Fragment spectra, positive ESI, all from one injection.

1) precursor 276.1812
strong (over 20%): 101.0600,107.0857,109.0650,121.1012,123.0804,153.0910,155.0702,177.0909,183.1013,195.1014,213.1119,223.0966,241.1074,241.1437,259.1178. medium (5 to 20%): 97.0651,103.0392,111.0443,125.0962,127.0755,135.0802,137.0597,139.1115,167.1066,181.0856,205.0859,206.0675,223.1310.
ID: Tentative composition C13H26NO5+. Confidence 0.61. RT 3.1 min.
Fragment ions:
- m/z 241.1437 C13H21O4+
- m/z 213.1119 C11H17O4+
- m/z 195.1014 C11H15O3+
- m/z 183.1013 C10H15O3+
- m/z 181.0856 C10H13O3+
- m/z 177.0909 C11H13O2+
- m/z 167.1066 C10H15O2+
- m/z 139.1115 C9H15O+
- m/z 137.0597 C8H9O2+
- m/z 135.0802 C9H11O+
- m/z 127.0755 C7H11O2+
- m/z 125.0962 C8H13O+
- m/z 123.0804 C8H11O+
- m/z 121.1012 C9H13+
- m/z 111.0443 C6H7O2+
- m/z 109.0650 C7H9O+
- m/z 107.0857 C8H11+
- m/z 103.0392 C4H7O3+
- m/z 101.0600 C5H9O2+
- m/z 97.0651 C6H9O+

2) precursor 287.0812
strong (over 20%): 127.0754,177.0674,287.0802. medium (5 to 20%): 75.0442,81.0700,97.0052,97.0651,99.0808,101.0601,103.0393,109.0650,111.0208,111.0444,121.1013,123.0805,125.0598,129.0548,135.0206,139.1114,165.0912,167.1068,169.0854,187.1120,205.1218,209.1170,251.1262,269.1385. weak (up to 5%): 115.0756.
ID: [M+H]+ of C9H20O6P2; a weak lead is CCC1(COP(C)(=O)OC)COP(C)(=O)OC1 or something close to it. Confidence 0.50. RT 3.2 min.
Fragment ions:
- m/z 287.0802 C9H21O6P2+ (precursor)
- m/z 177.0674 C7H14O3P+
- m/z 169.0854 C9H13O3+
- m/z 139.1114 C9H15O+
- m/z 135.0206 C4H8O3P+
- m/z 129.0548 C6H9O3+
- m/z 127.0754 C7H11O2+
- m/z 125.0598 C7H9O2+
- m/z 123.0805 C8H11O+
- m/z 121.1013 C9H13+
- m/z 115.0756 C6H11O2+
- m/z 111.0444 C6H7O2+
- m/z 111.0208 C2H8O3P+
- m/z 109.0650 C7H9O+
- m/z 103.0393 C4H7O3+
- m/z 101.0601 C5H9O2+
- m/z 99.0808 C6H11O+
- m/z 97.0651 C6H9O+
- m/z 97.0052 CH6O3P+
- m/z 81.0700 C6H9+
- m/z 75.0442 C3H7O2+
Ranked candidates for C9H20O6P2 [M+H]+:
- CCC1(COP(C)(=O)OC)COP(C)(=O)OC1 0.20
- COP1(=O)OC(C)(P(=O)(OC)OC)CC1(C)C 0.04
- something else 0.76

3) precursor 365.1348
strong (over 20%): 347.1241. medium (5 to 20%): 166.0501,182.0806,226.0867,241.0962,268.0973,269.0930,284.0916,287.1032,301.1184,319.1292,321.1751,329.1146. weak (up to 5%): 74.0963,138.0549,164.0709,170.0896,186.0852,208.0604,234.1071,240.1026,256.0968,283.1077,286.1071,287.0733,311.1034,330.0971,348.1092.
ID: Likely formula C17H20N2O7 ([M+H]+, ion C17H21N2O7+). Confidence 0.87. RT 3.2 min.
Fragment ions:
- m/z 347.1241 C17H19N2O6+
- m/z 329.1146 C17H17N2O5+
- m/z 319.1292 C16H19N2O5+
- m/z 301.1184 C16H17N2O4+
- m/z 287.1032 C15H15N2O4+
- m/z 286.1071 C16H16NO4+
- m/z 284.0916 C16H14NO4+
- m/z 269.0930 C15H13N2O3+
- m/z 268.0973 C16H14NO3+
- m/z 241.0962 C14H13N2O2+
- m/z 240.1026 C15H14NO2+
- m/z 226.0867 C14H12NO2+
- m/z 182.0806 C9H12NO3+
- m/z 166.0501 C8H8NO3+
- m/z 138.0549 C7H8NO2+

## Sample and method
Source given for the study: Cyanobacteria
Mass spectrometer: Q Exactive
Preparation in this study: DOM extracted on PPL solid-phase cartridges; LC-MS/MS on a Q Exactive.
Study design: Non-targeted LC-MS/MS of dissolved organic matter (DOM) extracted with PPL solid phase from cyanobacteria samples.
Run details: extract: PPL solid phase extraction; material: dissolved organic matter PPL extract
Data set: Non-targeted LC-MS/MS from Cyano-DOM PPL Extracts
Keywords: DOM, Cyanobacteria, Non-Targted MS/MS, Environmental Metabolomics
